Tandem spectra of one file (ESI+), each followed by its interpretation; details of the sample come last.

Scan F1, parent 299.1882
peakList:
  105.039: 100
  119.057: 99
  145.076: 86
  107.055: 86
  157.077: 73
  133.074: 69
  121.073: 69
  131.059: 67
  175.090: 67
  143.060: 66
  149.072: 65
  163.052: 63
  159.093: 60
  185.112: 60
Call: No confident match or formula. Eluted at 6.0 min.

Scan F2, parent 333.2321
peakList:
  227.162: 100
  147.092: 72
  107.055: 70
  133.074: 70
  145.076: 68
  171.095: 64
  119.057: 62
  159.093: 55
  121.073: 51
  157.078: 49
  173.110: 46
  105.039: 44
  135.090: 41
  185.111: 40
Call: No confident match or formula. Eluted at 6.1 min.

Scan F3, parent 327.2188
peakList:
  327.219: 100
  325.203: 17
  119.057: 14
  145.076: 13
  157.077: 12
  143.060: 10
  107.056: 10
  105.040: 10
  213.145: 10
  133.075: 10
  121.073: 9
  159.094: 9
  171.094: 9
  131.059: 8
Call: No confident match or formula. Eluted at 6.1 min.

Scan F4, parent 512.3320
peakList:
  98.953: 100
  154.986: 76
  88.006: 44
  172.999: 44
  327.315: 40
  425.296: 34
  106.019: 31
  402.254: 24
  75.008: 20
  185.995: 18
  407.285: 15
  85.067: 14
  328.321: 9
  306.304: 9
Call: Small ions: 75.008 C2H3O3+. Eluted at 6.1 min.

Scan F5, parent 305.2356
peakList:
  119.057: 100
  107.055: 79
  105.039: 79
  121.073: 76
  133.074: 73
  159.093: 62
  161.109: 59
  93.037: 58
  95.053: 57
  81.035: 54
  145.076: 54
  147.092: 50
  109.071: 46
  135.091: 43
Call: No confident match or formula. Eluted at 6.1 min.

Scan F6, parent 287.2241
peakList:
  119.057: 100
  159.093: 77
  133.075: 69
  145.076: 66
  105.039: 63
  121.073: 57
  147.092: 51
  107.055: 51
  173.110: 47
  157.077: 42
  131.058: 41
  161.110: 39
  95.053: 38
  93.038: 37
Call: Unassigned. Eluted at 6.1 min.

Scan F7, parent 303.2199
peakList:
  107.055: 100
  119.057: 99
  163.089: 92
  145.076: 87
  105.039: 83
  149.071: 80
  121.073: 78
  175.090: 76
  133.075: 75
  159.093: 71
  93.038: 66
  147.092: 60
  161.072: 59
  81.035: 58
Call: Unassigned. Eluted at 6.2 min.

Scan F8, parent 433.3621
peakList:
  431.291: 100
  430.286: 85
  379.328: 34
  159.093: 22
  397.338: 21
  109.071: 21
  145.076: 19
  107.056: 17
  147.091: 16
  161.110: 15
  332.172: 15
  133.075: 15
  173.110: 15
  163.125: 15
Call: Not annotated. Eluted at 6.2 min.

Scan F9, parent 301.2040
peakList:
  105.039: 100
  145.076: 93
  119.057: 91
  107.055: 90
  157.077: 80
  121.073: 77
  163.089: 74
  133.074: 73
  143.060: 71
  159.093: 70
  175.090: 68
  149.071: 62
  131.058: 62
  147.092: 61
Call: No confident match or formula. Eluted at 6.3 min.

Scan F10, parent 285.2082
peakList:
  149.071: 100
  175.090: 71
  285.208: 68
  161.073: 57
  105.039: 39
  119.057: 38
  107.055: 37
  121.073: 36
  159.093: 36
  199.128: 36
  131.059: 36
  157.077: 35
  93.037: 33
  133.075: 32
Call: Unknown. Eluted at 6.3 min.

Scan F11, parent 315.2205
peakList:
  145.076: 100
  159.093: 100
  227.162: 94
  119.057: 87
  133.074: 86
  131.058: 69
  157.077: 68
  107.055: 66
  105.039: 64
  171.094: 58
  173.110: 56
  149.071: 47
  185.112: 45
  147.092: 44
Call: Unassigned. Eluted at 6.3 min.

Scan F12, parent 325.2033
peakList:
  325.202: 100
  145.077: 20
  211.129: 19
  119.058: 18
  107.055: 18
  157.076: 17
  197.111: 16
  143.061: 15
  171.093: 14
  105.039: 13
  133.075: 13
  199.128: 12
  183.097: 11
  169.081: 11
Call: No confident match or formula. Eluted at 6.4 min.

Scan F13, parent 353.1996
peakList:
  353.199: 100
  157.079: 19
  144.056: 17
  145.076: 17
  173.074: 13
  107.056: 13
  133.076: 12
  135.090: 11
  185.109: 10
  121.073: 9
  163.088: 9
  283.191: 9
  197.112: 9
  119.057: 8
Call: Small ions: 144.056 C8H6N3+. Eluted at 6.4 min.

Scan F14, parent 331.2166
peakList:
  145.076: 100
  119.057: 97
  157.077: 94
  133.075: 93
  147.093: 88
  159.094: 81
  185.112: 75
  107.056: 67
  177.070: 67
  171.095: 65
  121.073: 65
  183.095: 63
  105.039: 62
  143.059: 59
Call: Unknown. Eluted at 6.4 min.

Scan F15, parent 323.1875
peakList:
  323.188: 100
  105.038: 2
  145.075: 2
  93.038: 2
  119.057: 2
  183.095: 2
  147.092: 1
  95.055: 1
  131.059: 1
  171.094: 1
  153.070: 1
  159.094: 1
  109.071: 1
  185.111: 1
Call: No annotation. Eluted at 6.5 min.

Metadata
Sample origin: Sarcophyton glaucum
MS platform: maXis
Material: soft coral tissue, dried
Extract: dichloromethane-methanol (1:1)
Latitude and longitude as deposited: 7.27 N, 134.53 E
Method: C18 reverse phase, ESI positive, maXis
Genotype: clade D
Title: Sarcophyton coral samples from Palau
MassIVE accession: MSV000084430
